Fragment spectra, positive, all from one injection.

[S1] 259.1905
55.055 = 38 <C4H7+>
57.070 = 33 <C4H9+>
59.049 = 5 <C3H7O+>
71.086 = 27 <C5H11+>
83.049 = 21 <C5H7O+>
101.060 = 100 <C5H9O2+>
111.044 = 87 <C6H7O2+>
129.055 = 86 <C6H9O3+>
147.065 = 46 <C6H11O4+>
Annotation: Likely Mono(2-ethylhexyl) adipate, CCCCC(CC)COC(=O)CCCCC(=O)O or a close isomer (C14H26O4, [M+H]+). Likely class: Fatty Acyls. Estimated probability 0.83. RT = 3.9 min.
Structure candidates for C14H26O4 [M+H]+, most likely first: 33% Mono(2-ethylhexyl) adipate, CCCCC(CC)COC(=O)CCCCC(=O)O; 4% Diisobutyl adipate, CC(C)COC(=O)CCCCC(=O)OCC(C)C; 63% not listed

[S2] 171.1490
55.055 = 18 <C4H7+>
72.044 = 81 <C3H6NO+ (loss of C6H13N)>
72.081 = 4 <C4H10N+ (loss of C5H9NO)>
83.086 = 22 <C6H11+ (loss of C3H8N2O)>
84.044 = 24 <C4H6NO+ (loss of C5H13N)>
89.071 = 81 <C3H9N2O+ (loss of C6H10)>
92.049 = 4 <C6H6N+ (loss of C3H13NO)>
93.058 = 5
94.060 = 5
113.107 = 8 <C6H13N2+ (loss of C3H6O)>
130.050 = 17
154.134 = 4
171.149 = 100 <C9H19N2O+ (precursor)>
Annotation: C9H19N2O+; most likely C9H18N2O as [M+H]+. No structure assigned. Estimated probability 0.85. RT = 3.9 min.
Structure candidates for C9H18N2O [M+H]+, most likely first: 33% 3-Cyclohexyl-1,1-dimethylurea, CN(C)C(=O)NC1CCCCC1; 67% not listed

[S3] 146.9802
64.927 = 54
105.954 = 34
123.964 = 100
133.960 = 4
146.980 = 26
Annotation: Likely inorganic or metal-containing ion. Estimated probability 0.80. RT = 3.8 min

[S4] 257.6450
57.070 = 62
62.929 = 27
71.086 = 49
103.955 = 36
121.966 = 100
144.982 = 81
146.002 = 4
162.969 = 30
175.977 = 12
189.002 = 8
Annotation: Low-mass fragments fit 57.070 C4H9+. RT = 4.0 min

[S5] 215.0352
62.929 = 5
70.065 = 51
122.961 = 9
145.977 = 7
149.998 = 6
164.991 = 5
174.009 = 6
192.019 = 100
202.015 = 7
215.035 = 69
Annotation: Reads as iron adduct ion (FeC6H13N3O2+). Estimated probability 0.89. RT = 4.0 min

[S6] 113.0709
54.034 = 12 <C3H4N+ (loss of C2H5NO)>
62.929 = 15
69.034 = 26 <C4H5O+ (loss of CH4N2)>
69.045 = 19 <C3H5N2+ (loss of C2H4O)>
70.029 = 8 <C3H4NO+ (loss of C2H5N)>
70.065 = 8 <C4H8N+ (loss of HNCO)>
83.060 = 100 <C4H7N2+ (loss of CH2O)>
93.004 = 7
95.060 = 5 <C5H7N2+ (loss of H2O)>
96.008 = 6
96.081 = 5
102.009 = 7
103.955 = 21
113.071 = 43 <C5H9N2O+ (precursor)>
Annotation: C5H9N2O+; most likely C5H8N2O as [M+H]+. No structure assigned. Estimated probability 0.70. RT = 3.8 min.
Structure candidates for C5H8N2O [M+H]+, most likely first: 12% 2H-pyrimidin-1-ylmethanol, OCN1C=CC=NC1; 88% not listed

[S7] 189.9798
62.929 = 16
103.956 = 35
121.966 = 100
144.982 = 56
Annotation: Likely inorganic or metal-containing ion. Estimated probability 0.80. RT = 3.7 min

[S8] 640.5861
57.070 = 18 <C4H9+>
67.054 = 4 <C5H7+>
69.070 = 5 <C5H9+>
71.086 = 10 <C5H11+>
73.028 = 4 <C3H5O2+>
81.070 = 5 <C6H9+>
85.101 = 5 <C6H13+>
95.085 = 6 <C7H11+>
255.232 = 17 <C16H31O2+>
283.263 = 100 <C18H35O2+>
311.294 = 14 <C20H39O2+>
640.588 = 21 <C39H78NO5+ (precursor)>
Annotation: Tentative composition C39H78NO5+. RT = 3.8 min

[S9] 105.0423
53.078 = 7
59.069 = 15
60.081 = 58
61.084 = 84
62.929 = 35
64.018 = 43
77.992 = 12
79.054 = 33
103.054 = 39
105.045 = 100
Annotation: No confident match or formula. RT = 4.0 min

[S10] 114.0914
55.055 = 2 <C4H7+ (loss of C2H5NO)>
58.065 = 2 <C3H8N+ (loss of C3H4O)>
62.929 = 3
64.927 = 6
68.050 = 3 <C4H6N+ (loss of C2H6O)>
69.034 = 1 <C4H5O+ (loss of C2H7N)>
69.070 = 6 <C5H9+ (loss of CH3NO)>
70.065 = 3 <C4H8N+ (loss of C2H4O)>
71.085 = 1 <C5H11+ (loss of HNCO)>
72.044 = 1 <C3H6NO+ (loss of C3H6)>
72.081 = 5 <C4H10N+ (loss of C2H2O)>
79.054 = 9 <C6H7+ (loss of H2O + NH3)>
83.086 = 1
84.064 = 3
86.060 = 3 <C4H8NO+ (loss of C2H4)>
86.071 = 3
86.097 = 1 <C5H12N+ (loss of CO)>
94.003 = 2
96.081 = 6 <C6H10N+ (loss of H2O)>
97.065 = 2 <C6H9O+ (loss of NH3)>
97.076 = 1
102.009 = 1
103.008 = 3
103.955 = 3
105.954 = 6
114.091 = 100 <C6H12NO+ (precursor)>
Annotation: C6H12NO+; most likely C6H11NO as [M+H]+. No structure assigned. Estimated probability 0.73. RT = 3.8 min.
Structure candidates for C6H11NO [M+H]+, most likely first: 15% Caprolactam, OC1=NCCCCC1; 6% 3-iminohexan-2-one, CCCC(=N)C(C)=O; 4% 2-hydroxyhexanenitrile, CCCCC(O)C#N; 75% not listed

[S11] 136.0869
54.034 = 5 <C3H4N+ (loss of C4H6N2)>
68.050 = 17 <C4H6N+ (loss of C3H4N2)>
80.049 = 5 <C5H6N+ (loss of C2H4N2)>
91.054 = 12
93.057 = 15 <C6H7N+•>
94.065 = 7 <C6H8N+ (loss of CH2N2)>
95.060 = 29 <C5H7N2+ (loss of C2H3N)>
96.068 = 24
107.073 = 6
108.081 = 85
109.011 = 10
109.076 = 34 <C6H9N2+ (loss of HCN)>
118.065 = 6
119.035 = 6
119.060 = 5 <C7H7N2+ (loss of NH3)>
121.088 = 11
136.087 = 100 <C7H10N3+ (precursor)>
Annotation: The ion is C7H10N3+. Estimated probability 1.00. RT = 3.9 min

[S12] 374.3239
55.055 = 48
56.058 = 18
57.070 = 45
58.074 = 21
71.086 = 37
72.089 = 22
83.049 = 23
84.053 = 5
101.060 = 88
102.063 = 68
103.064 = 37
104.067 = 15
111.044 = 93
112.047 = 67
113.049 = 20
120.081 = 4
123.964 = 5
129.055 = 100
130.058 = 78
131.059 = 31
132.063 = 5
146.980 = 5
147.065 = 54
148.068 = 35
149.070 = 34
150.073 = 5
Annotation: Low-mass fragments fit 147.065 C6H11O4+, 129.055 C6H9O3+, 111.044 C6H7O2+, 101.060 C5H9O2+, 83.049 C5H7O+, 71.086 C5H11+, 57.070 C4H9+, 55.055 C4H7+. RT = 3.8 min

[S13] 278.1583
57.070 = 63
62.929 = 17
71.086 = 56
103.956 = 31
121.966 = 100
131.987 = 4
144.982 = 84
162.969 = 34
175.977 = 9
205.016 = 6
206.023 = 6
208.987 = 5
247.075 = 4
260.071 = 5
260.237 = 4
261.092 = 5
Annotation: Low-mass fragments fit 71.086 C5H11+, 57.070 C4H9+. RT = 3.8 min

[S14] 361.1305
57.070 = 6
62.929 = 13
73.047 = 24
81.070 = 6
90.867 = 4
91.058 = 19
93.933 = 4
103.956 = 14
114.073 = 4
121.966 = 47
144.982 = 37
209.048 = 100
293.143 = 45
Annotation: Low-mass fragments fit 81.070 C6H9+, 57.070 C4H9+. RT = 3.9 min

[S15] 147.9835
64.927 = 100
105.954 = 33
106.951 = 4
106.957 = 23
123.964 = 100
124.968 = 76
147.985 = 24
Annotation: Likely inorganic or metal-containing ion. Estimated probability 0.80. RT = 3.8 min

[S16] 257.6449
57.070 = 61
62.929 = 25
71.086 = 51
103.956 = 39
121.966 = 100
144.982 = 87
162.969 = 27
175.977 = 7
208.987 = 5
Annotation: Low-mass fragments fit 57.070 C4H9+. RT = 3.8 min

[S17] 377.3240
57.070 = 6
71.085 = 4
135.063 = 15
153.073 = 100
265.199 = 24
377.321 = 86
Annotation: Tentative formulas, best first: C25H45S+, score 0.10. Low-mass fragments fit 57.070 C4H9+. RT = 3.8 min

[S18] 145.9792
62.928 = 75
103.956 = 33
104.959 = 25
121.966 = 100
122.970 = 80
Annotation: Likely inorganic or metal-containing ion. Estimated probability 0.80. RT = 4.0 min

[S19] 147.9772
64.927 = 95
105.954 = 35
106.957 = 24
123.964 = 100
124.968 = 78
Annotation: Likely inorganic or metal-containing ion. Estimated probability 0.80. RT = 3.9 min

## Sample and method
Mass spectrometer: Q Exactive
Study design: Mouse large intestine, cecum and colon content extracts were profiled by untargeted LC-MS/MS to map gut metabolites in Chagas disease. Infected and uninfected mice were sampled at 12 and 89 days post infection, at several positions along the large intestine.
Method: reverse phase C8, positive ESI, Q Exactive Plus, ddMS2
Run type: blank
Title: Mice GIMap Large-Intestine Positive
Accession: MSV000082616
